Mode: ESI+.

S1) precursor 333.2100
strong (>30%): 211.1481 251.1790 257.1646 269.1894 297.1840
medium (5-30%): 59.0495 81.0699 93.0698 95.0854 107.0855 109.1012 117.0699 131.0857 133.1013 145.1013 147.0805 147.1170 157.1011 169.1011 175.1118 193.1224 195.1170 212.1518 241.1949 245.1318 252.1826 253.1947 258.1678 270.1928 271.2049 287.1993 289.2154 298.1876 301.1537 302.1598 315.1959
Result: Low-mass fragments fit 169.1011 C13H13+, 157.1011 C12H13+, 147.1170 C11H15+, 145.1013 C11H13+, 133.1013 C10H13+, 131.0857 C10H11+, 117.0699 C9H9+, 109.1012 C8H13+, 107.0855 C8H11+, 95.0854 C7H11+, 93.0698 C7H9+, 81.0699 C6H9+, 59.0495 C3H7O+. No formula scored well. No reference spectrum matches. Elutes at 3.4 min.

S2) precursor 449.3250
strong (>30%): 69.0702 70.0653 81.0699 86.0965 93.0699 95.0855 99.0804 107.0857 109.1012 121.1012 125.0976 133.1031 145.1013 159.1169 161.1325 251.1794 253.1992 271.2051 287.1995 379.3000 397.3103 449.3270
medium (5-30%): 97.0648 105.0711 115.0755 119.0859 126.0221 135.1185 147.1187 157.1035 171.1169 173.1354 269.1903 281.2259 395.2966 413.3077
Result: Low-mass fragments fit 171.1169 C13H15+, 161.1325 C12H17+, 159.1169 C12H15+, 145.1013 C11H13+, 121.1012 C9H13+, 119.0859 C9H11+, 109.1012 C8H13+, 107.0857 C8H11+, 95.0855 C7H11+, 93.0699 C7H9+, 86.0965 C5H12N+, 81.0699 C6H9+, 70.0653 C4H8N+, 69.0702 C5H9+. Often a marker: 86.0965 (leucine or isoleucine immonium), 70.0653 (proline immonium); isomers are possible. No formula scored well. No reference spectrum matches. Elutes at 3.4 min.

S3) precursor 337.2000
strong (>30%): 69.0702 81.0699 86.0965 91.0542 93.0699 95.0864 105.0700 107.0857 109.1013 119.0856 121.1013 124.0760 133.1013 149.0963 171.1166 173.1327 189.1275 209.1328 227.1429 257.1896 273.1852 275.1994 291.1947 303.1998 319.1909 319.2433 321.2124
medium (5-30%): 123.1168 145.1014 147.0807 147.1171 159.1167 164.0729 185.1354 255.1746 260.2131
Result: Neutral losses: H2O to 319.1909, CH2O2 to 291.1947, CH2O2 + H2O to 273.1852. Low-mass fragments fit 173.1327 C13H17+, 171.1166 C13H15+, 159.1167 C12H15+, 147.1171 C11H15+, 145.1014 C11H13+, 133.1013 C10H13+, 123.1168 C9H15+, 121.1013 C9H13+, 119.0856 C9H11+, 109.1013 C8H13+, 107.0857 C8H11+, 105.0700 C8H9+, 95.0864 C7H11+, 93.0699 C7H9+, 91.0542 C7H7+, 86.0965 C5H12N+, 81.0699 C6H9+, 69.0702 C5H9+. Often a marker: 91.0542 (benzyl or tropylium), 86.0965 (leucine or isoleucine immonium); isomers are possible. No formula scored well. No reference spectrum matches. Elutes at 3.3 min.

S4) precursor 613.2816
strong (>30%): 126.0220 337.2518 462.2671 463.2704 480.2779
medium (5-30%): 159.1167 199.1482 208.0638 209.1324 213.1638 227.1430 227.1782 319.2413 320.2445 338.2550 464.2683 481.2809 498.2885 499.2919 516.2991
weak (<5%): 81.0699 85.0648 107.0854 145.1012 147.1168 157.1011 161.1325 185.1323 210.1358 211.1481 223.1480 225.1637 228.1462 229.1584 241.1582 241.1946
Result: [M+NH4]+ of C26H45NO10S2; a weak lead is 3-Sulfocholyltaurine, CC(CCC(=O)NCCS(=O)(=O)O)C1CCC2C3C(O)CC4CC(OS(=O)(=O)O)CCC4(C)C3CC(O)C12C or something close to it. Elutes at 3.4 min.
Possible structures for C26H45NO10S2 [M+NH4]+ (probability): 3-Sulfocholyltaurine, CC(CCC(=O)NCCS(=O)(=O)O)C1CCC2C3C(O)CC4CC(OS(=O)(=O)O)CCC4(C)C3CC(O)C12C (28%); CC(CCC(=O)NCCS(=O)(=O)O)C1CCC2C3C(OS(=O)(=O)O)CC4CC(O)CCC4(C)C3CC(O)C12C (14%); CC(CCC(=O)NCCS(=O)(=O)O)C1CCC2C3C(O)CC4CC(O)CCC4(C)C3CC(OS(=O)(=O)O)C12C (in silico) (3%); none of these (55%)
Peaks: 516.2991 C26H46NO7S+; 498.2885 C23H48NO6S2+; 480.2779 C22H42NO10+; 464.2683 C22H42NO7S+; 462.2671 C22H40NO9+; 241.1946 C18H25+; 227.1782 C17H23+; 227.1430 C16H19O+; 213.1638 C16H21+; 208.0638 C7H14NO4S+; 199.1482 C15H19+; 159.1167 C12H15+; 126.0220 C2H8NO3S+

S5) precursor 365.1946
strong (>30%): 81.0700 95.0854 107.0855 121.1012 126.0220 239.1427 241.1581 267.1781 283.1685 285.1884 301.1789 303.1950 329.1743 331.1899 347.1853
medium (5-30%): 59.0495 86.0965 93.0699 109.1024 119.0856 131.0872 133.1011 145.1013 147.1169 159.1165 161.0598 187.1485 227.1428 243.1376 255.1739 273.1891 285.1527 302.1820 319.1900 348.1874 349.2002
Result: Neutral losses: H2O to 347.1853, 2 H2O to 329.1743, CH2O2 to 319.1900, CH2O2 + H2O to 301.1789. Low-mass fragments fit 159.1165 C12H15+, 147.1169 C11H15+, 145.1013 C11H13+, 133.1011 C10H13+, 121.1012 C9H13+, 119.0856 C9H11+, 107.0855 C8H11+, 95.0854 C7H11+, 93.0699 C7H9+, 86.0965 C5H12N+, 81.0700 C6H9+, 59.0495 C3H7O+. Often a marker: 86.0965 (leucine or isoleucine immonium); isomers are possible. No formula scored well. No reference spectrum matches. Elutes at 3.2 min.

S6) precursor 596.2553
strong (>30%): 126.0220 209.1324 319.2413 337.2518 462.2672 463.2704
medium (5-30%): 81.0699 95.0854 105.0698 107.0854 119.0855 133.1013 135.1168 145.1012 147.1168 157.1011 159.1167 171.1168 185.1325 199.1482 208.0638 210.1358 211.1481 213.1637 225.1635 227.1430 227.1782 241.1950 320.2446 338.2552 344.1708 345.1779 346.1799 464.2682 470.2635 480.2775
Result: [M+H]+ of C26H45NO10S2; a weak lead is 3-Sulfocholyltaurine, CC(CCC(=O)NCCS(=O)(=O)O)C1CCC2C3C(O)CC4CC(OS(=O)(=O)O)CCC4(C)C3CC(O)C12C or something close to it. Elutes at 3.4 min.
Possible structures for C26H45NO10S2 [M+H]+ (probability): 3-Sulfocholyltaurine, CC(CCC(=O)NCCS(=O)(=O)O)C1CCC2C3C(O)CC4CC(OS(=O)(=O)O)CCC4(C)C3CC(O)C12C (40%); CC(CCC(=O)NCCS(=O)(=O)O)C1CCC2C3C(OS(=O)(=O)O)CC4CC(O)CCC4(C)C3CC(O)C12C (13%); CC(CCC(=O)NCCS(=O)(=O)O)C1CCC2C3C(OS(=O)(=O)O)C(O)C4CC(O)CCC4(C)C3CCC12C (6%); none of these (41%)
Peaks: 480.2775 C22H42NO10+; 464.2682 C22H42NO7S+; 462.2672 C22H40NO9+; 337.2518 C24H33O+; 319.2413 C24H31+; 241.1950 C18H25+; 227.1782 C17H23+; 227.1430 C16H19O+; 225.1635 C17H21+; 213.1637 C16H21+; 211.1481 C16H19+; 209.1324 C16H17+; 208.0638 C7H14NO4S+; 199.1482 C15H19+; 185.1325 C14H17+; 171.1168 C13H15+; 159.1167 C12H15+; 157.1011 C12H13+; 147.1168 C11H15+; 145.1012 C11H13+; 135.1168 C10H15+; 133.1013 C10H13+; 126.0220 C2H8NO3S+; 119.0855 C9H11+; 107.0854 C8H11+; 105.0698 C8H9+; 95.0854 C7H11+; 81.0699 C6H9+

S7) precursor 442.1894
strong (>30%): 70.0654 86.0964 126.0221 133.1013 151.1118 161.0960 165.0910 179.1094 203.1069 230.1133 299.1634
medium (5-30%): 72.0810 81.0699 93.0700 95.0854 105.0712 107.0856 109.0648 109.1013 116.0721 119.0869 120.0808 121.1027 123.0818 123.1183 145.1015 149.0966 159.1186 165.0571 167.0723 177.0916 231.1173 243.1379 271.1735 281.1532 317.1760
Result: Low-mass fragments fit 149.0966 C10H13O+, 145.1015 C11H13+, 133.1013 C10H13+, 120.0808 C8H10N+, 109.1013 C8H13+, 107.0856 C8H11+, 95.0854 C7H11+, 93.0700 C7H9+, 86.0964 C5H12N+, 81.0699 C6H9+, 72.0810 C4H10N+, 70.0654 C4H8N+. Often a marker: 86.0964 (leucine or isoleucine immonium), 70.0654 (proline immonium); isomers are possible. Tentative formulas, best first: C21H32NO7S+ (score 0.33, explains 96%). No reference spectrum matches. Elutes at 3.2 min.

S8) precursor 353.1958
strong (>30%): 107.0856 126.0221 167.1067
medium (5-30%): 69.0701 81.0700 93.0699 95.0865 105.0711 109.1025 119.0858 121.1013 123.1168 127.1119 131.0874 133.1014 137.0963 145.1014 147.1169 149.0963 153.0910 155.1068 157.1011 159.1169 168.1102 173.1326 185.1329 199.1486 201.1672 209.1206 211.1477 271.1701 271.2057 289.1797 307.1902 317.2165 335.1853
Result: Likely formula C19H28O6 ([M+H]+, ion C19H29O6+). Elutes at 3.3 min.
Peaks: 335.1853 C19H27O5+; 307.1902 C18H27O4+; 289.1797 C18H25O3+; 271.1701 C18H23O2+; 211.1477 C16H19+; 199.1486 C15H19+; 185.1329 C14H17+; 173.1326 C13H17+; 167.1067 C10H15O2+; 159.1169 C12H15+; 157.1011 C12H13+; 155.1068 C9H15O2+; 153.0910 C9H13O2+; 149.0963 C10H13O+; 147.1169 C11H15+; 145.1014 C11H13+; 137.0963 C9H13O+; 133.1014 C10H13+; 127.1119 C8H15O+; 123.1168 C9H15+; 121.1013 C9H13+; 119.0858 C9H11+; 107.0856 C8H11+; 95.0865 C7H11+; 93.0699 C7H9+; 81.0700 C6H9+; 69.0701 C5H9+

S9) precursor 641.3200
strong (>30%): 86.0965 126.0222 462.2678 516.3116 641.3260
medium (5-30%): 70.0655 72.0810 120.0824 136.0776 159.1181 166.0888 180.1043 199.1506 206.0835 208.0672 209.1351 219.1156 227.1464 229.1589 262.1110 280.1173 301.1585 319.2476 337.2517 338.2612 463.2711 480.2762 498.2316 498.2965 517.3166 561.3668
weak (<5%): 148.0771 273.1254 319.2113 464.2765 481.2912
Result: Neutral losses: SO3 to 561.3668. Low-mass fragments fit 86.0965 C5H12N+, 72.0810 C4H10N+, 70.0655 C4H8N+. Often a marker: 86.0965 (leucine or isoleucine immonium), 70.0655 (proline immonium); isomers are possible. No formula scored well. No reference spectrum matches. Elutes at 3.3 min.

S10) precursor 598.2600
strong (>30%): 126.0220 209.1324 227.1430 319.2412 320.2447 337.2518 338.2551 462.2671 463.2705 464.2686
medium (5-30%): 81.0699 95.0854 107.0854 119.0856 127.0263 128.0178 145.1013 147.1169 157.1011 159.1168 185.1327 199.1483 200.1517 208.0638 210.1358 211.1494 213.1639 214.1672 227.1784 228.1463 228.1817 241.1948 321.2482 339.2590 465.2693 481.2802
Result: Best ion formula, uncertain: C26H46NO10S2+. The selected precursor is its M+2 isotope peak. Elutes at 3.3 min.

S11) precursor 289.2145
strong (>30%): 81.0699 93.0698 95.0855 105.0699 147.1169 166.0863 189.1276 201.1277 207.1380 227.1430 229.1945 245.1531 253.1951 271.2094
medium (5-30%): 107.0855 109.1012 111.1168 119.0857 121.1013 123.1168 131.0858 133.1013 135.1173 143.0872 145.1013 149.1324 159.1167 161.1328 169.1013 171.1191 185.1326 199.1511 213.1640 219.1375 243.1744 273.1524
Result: Neutral losses: 2 H2O to 253.1951, C2H6O to 243.1744, C2H4O2 to 229.1945. Low-mass fragments fit 161.1328 C12H17+, 159.1167 C12H15+, 149.1324 C11H17+, 147.1169 C11H15+, 145.1013 C11H13+, 135.1173 C10H15+, 133.1013 C10H13+, 131.0858 C10H11+, 123.1168 C9H15+, 121.1013 C9H13+, 119.0857 C9H11+, 111.1168 C8H15+, 109.1012 C8H13+, 107.0855 C8H11+, 105.0699 C8H9+, 95.0855 C7H11+, 93.0698 C7H9+, 81.0699 C6H9+. No formula scored well. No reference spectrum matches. Elutes at 3.4 min.

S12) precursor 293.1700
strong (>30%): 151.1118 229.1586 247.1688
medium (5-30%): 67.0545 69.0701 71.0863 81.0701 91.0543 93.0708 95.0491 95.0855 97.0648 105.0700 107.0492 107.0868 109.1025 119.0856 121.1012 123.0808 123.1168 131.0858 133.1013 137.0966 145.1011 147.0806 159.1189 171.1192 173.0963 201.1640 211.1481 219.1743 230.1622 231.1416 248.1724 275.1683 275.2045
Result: Low-mass fragments fit 145.1011 C11H13+, 137.0966 C9H13O+, 133.1013 C10H13+, 131.0858 C10H11+, 123.1168 C9H15+, 121.1012 C9H13+, 119.0856 C9H11+, 105.0700 C8H9+, 95.0855 C7H11+, 93.0708 C7H9+, 91.0543 C7H7+, 81.0701 C6H9+, 71.0863 C5H11+, 69.0701 C5H9+, 67.0545 C5H7+. Often a marker: 91.0543 (benzyl or tropylium); isomers are possible. No formula scored well. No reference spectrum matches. Elutes at 3.4 min.

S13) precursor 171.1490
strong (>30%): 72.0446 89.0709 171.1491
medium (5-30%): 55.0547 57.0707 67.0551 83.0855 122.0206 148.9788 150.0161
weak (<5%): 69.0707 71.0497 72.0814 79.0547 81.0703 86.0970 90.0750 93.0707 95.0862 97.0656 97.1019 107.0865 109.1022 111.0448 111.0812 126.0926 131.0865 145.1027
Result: Likely formula C9H18N2O ([M+H]+, ion C9H19N2O+). Elutes at 3.2 min.
Possible structures for C9H18N2O [M+H]+ (probability): 3-Cyclohexyl-1,1-dimethylurea, CN(C)C(=O)NC1CCCCC1 (46%); none of these (54%)
Peaks: 171.1491 C9H19N2O+ (precursor); 109.1022 C8H13+; 107.0865 C8H11+; 97.1019 C7H13+; 93.0707 C7H9+; 89.0709 C3H9N2O+; 83.0855 C6H11+; 72.0446 C3H6NO+; 69.0707 C5H9+; 67.0551 C5H7+; 57.0707 C4H9+; 55.0547 C4H7+

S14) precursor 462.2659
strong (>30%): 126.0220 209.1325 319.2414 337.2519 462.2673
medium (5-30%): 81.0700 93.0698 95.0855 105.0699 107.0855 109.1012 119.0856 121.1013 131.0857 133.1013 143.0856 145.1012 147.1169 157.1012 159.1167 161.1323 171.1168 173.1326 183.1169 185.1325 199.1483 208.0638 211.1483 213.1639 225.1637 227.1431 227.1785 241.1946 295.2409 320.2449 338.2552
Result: Best ion formula, uncertain: C26H40NO4S+. Elutes at 3.3 min.
Peaks: 462.2673 C26H40NO4S+ (precursor); 337.2519 C24H33O+; 319.2414 C24H31+; 295.2409 C22H31+; 241.1946 C18H25+; 227.1785 C17H23+; 227.1431 C16H19O+; 225.1637 C17H21+; 213.1639 C16H21+; 211.1483 C16H19+; 209.1325 C16H17+; 208.0638 C7H14NO4S+; 199.1483 C15H19+; 185.1325 C14H17+; 183.1169 C14H15+; 173.1326 C13H17+; 171.1168 C13H15+; 161.1323 C12H17+; 159.1167 C12H15+; 157.1012 C12H13+; 147.1169 C11H15+; 145.1012 C11H13+; 143.0856 C11H11+; 133.1013 C10H13+; 131.0857 C10H11+; 126.0220 C2H8NO3S+; 121.1013 C9H13+; 119.0856 C9H11+; 109.1012 C8H13+; 107.0855 C8H11+; 105.0699 C8H9+; 95.0855 C7H11+; 93.0698 C7H9+; 81.0700 C6H9+

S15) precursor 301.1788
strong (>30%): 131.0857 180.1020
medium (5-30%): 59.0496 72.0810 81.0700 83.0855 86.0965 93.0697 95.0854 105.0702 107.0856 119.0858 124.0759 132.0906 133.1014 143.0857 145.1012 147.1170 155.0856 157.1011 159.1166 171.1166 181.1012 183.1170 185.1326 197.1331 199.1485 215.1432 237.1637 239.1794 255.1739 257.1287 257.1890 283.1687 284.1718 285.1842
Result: Composition C19H25O3+; not identified further. Elutes at 3.3 min.
Peaks: 283.1687 C19H23O2+; 257.1890 C18H25O+; 255.1739 C18H23O+; 239.1794 C18H23+; 237.1637 C18H21+; 215.1432 C15H19O+; 199.1485 C15H19+; 197.1331 C15H17+; 185.1326 C14H17+; 183.1170 C14H15+; 181.1012 C14H13+; 171.1166 C13H15+; 159.1166 C12H15+; 157.1011 C12H13+; 155.0856 C12H11+; 147.1170 C11H15+; 145.1012 C11H13+; 143.0857 C11H11+; 133.1014 C10H13+; 131.0857 C10H11+; 119.0858 C9H11+; 107.0856 C8H11+; 105.0702 C8H9+; 95.0854 C7H11+; 93.0697 C7H9+; 83.0855 C6H11+; 81.0700 C6H9+; 59.0496 C3H7O+

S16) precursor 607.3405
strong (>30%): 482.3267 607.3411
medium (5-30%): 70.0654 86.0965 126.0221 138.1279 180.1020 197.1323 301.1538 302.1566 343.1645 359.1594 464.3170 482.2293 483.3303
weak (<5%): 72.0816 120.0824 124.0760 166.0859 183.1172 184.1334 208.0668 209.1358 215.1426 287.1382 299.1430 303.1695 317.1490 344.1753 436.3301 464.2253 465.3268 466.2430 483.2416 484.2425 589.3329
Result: Neutral losses: H2O to 589.3329. Low-mass fragments fit 138.1279 C9H16N+, 86.0965 C5H12N+, 72.0816 C4H10N+, 70.0654 C4H8N+. Often a marker: 86.0965 (leucine or isoleucine immonium); isomers are possible. Tentative formulas, best first: C32H51N2O7S+ (score 0.11, explains 96%). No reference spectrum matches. Elutes at 3.3 min.

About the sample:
Sample origin: Mus musculus
Mass spectrometer: Q Exactive
Preparation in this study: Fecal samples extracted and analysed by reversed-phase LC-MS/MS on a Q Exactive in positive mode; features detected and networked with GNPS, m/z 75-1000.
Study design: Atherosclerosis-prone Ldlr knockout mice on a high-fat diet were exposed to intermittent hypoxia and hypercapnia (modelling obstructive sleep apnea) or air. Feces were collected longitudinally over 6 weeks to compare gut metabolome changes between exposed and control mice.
Sample metadata: genotype: Ldlr knockout; material: feces; method: RPLC positive mode Q Exactive; time: age 16 weeks; treatment: intermittent hypoxia and hypercapnia; medium: high-fat diet; health: obstructive sleep apnea model
Project: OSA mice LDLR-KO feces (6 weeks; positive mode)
